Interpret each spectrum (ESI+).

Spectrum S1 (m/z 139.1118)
strong (>30%): 69.034 [C4H5O+ loss of C5H10] 69.070 [C5H9+ loss of C4H6O] 83.050 [C5H7O+ loss of C4H8] 121.028 121.101 [C9H13+ loss of H2O] 139.112 [C9H15O+ precursor]
medium (5-30%): 55.055 [C4H7+ loss of C5H8O] 81.070 [C6H9+ loss of C3H6O] 83.086 [C6H11+ loss of C3H4O] 93.070 [C7H9+ loss of C2H6O] 97.065 [C6H9O+ loss of C3H6] 111.023 111.969 125.039
Identity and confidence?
The ion is C9H15O+. (p = 1.00). RT = 9.9 min

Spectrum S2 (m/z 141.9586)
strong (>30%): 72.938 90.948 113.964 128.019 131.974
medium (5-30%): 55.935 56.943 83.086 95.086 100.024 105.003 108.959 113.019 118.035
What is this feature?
Probably not a sample metabolite as such: iron adduct ion, FeC3H4NO2+. (p = 0.93). RT = 10.0 min

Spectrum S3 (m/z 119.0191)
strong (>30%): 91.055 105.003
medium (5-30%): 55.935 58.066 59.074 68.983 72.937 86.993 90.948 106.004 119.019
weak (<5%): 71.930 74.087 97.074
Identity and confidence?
Probably not a sample metabolite as such: magnesium adduct ion, MgC2H7O4+. (p = 0.75). RT = 10.0 min

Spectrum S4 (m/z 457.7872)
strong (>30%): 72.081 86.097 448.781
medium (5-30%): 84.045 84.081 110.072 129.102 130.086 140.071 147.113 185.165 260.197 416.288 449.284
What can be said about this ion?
By mass alone: 147.113 C6H15N2O2+, 140.071 C7H10NO2+, 130.086 C6H12NO2+, 110.072 C5H8N3+, 86.097 C5H12N+, 84.081 C5H10N+, 84.045 C4H6NO+, 72.081 C4H10N+. No formula scored well. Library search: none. RT = 10.0 min

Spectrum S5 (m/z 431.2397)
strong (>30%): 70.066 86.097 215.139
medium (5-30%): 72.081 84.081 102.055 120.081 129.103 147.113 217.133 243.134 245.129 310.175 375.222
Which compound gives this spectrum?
By mass alone: 147.113 C6H15N2O2+, 129.103 C6H13N2O+, 120.081 C8H10N+, 102.055 C4H8NO2+, 86.097 C5H12N+, 84.081 C5H10N+, 72.081 C4H10N+, 70.066 C4H8N+. Formula candidates: C21H31N6O4+ (91% of fragment height). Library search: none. RT = 10.0 min

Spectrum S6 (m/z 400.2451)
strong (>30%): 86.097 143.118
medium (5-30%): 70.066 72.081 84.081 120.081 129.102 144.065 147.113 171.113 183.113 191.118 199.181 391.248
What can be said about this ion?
By mass alone: 171.113 C8H15N2O2+, 147.113 C6H15N2O2+, 144.065 C6H10NO3+, 143.118 C7H15N2O+, 120.081 C8H10N+, 86.097 C5H12N+, 84.081 C5H10N+, 72.081 C4H10N+, 70.066 C4H8N+. Formula candidates: C19H34N3O6+ (92% of fragment height). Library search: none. RT = 10.0 min

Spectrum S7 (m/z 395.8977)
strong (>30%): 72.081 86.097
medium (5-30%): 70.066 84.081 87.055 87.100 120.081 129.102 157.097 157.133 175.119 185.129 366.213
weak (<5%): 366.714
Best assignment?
By mass alone: 157.133 C8H17N2O+, 129.102 C6H13N2O+, 120.081 C8H10N+, 87.055 C3H7N2O+, 86.097 C5H12N+, 84.081 C5H10N+, 72.081 C4H10N+, 70.066 C4H8N+. No formula scored well. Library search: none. RT = 10.1 min

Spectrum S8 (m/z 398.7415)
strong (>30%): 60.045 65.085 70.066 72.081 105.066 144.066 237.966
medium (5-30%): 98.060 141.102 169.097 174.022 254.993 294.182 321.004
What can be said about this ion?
By mass alone: 169.097 C8H13N2O2+, 144.066 C6H10NO3+, 141.102 C7H13N2O+, 105.066 C3H9N2O2+, 98.060 C5H8NO+, 72.081 C4H10N+, 70.066 C4H8N+, 60.045 C2H6NO+. No formula scored well. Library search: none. RT = 10.1 min

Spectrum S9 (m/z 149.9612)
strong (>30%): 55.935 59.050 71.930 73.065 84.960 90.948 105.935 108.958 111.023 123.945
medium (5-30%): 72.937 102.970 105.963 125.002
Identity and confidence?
Likely inorganic or metal-containing ion. (p = 0.80). RT = 10.1 min

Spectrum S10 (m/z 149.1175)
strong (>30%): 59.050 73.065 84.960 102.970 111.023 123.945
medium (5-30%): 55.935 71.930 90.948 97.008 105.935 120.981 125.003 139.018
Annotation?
C7H17O3+; most likely C7H16O3 as [M+H]+. No structure assigned. Much of the strong signal is not assigned to this ion. RT = 10.1 min

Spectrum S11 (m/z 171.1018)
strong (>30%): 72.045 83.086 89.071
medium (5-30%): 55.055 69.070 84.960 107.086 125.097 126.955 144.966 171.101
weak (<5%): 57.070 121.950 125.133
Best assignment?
The ion is C9H15O3+. RT = 10.1 min

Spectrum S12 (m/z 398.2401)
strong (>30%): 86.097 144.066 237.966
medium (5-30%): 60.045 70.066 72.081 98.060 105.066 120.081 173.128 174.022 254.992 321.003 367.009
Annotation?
By mass alone: 144.066 C6H10NO3+, 120.081 C8H10N+, 105.066 C3H9N2O2+, 98.060 C5H8NO+, 86.097 C5H12N+, 72.081 C4H10N+, 70.066 C4H8N+, 60.045 C2H6NO+. No formula scored well. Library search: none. RT = 10.1 min

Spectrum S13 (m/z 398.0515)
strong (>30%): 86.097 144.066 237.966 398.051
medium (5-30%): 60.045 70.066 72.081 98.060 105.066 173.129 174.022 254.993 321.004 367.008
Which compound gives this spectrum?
By mass alone: 173.129 C8H17N2O2+, 144.066 C6H10NO3+, 105.066 C3H9N2O2+, 98.060 C5H8NO+, 86.097 C5H12N+, 72.081 C4H10N+, 70.066 C4H8N+, 60.045 C2H6NO+. Formula candidates: C11H18N3O9P2+ (88% of fragment height). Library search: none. RT = 10.1 min

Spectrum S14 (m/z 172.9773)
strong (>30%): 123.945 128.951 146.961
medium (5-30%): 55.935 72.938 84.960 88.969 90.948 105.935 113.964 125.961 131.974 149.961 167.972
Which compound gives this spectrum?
Likely inorganic or metal-containing ion. (p = 0.80). RT = 10.2 min

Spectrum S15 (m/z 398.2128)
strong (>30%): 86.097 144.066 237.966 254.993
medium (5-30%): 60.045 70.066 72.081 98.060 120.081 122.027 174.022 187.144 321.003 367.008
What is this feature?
By mass alone: 144.066 C6H10NO3+, 120.081 C8H10N+, 98.060 C5H8NO+, 86.097 C5H12N+, 72.081 C4H10N+, 70.066 C4H8N+, 60.045 C2H6NO+. No formula scored well. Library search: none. RT = 10.2 min

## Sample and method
Organism: Pavona decussata
Acquired on: ThermoTM Q-ExactiveTM mass spectrometer
Study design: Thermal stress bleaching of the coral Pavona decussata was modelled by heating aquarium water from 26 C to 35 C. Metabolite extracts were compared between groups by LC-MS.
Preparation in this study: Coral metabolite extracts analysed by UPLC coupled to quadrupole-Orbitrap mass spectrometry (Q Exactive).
Material: coral
Project: Metabolomics of thermal stress-induced coral blenching
